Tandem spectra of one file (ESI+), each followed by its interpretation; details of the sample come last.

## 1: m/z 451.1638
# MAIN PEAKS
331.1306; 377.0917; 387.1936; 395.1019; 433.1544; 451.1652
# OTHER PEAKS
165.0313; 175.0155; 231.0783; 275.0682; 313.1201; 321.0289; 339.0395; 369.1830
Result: Candidate ion formulas, none certain: C19H33O8P2+ 0.80; C24H29NaO5P+ 0.14. If right, neutral C19H32O8P2, [M+H]+. If C19H33O8P2+: peaks explained: 433.1544 C19H31O7P2+, 395.1019 C15H25O8P2+, 377.0917 C15H23O7P2+, 369.1830 C19H30O5P+, 339.0395 C11H17O8P2+, 321.0289 C11H15O7P2+, 313.1201 C15H22O5P+, 231.0783 C10H16O4P+, 175.0155 C6H8O4P+, 165.0313 C5H10O4P+. Precursor loses H2O to 433.1544, C4H8 to 395.1019. Retention time: 143 s.

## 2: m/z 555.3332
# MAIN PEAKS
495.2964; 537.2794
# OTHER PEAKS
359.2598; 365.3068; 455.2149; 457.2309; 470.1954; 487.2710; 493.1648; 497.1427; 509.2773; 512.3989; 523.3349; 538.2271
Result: Precursor loses C5H8 to 487.2710. Retention time: 335 s.

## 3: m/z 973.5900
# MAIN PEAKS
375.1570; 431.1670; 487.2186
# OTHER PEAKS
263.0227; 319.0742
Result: Tentative composition C58H87O8P2+. Another ion of the same compound would help confirm this. Retention time: 345 s.
Fragment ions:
263.0227 = C9H13O5P2+

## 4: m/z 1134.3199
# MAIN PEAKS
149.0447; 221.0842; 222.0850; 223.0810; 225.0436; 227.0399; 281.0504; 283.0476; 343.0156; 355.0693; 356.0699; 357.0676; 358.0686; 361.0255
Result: Low-mass fragments fit 149.0447 C5H9O5+. Retention time: 1528 s.

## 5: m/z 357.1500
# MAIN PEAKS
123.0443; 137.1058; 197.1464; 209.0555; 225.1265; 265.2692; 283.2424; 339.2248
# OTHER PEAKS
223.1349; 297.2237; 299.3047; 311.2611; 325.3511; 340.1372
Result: Low-mass fragments fit 123.0443 C7H7O2+. Retention time: 1979 s.

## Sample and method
Source: Homo sapiens
MS platform: LTQ Velos ETD
Study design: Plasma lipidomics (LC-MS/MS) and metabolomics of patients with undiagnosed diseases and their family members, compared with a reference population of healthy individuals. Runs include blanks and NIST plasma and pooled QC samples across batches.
Material: blood plasma
Clinical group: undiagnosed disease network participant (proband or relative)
Method: LC-MS/MS lipidomics, positive mode
Title: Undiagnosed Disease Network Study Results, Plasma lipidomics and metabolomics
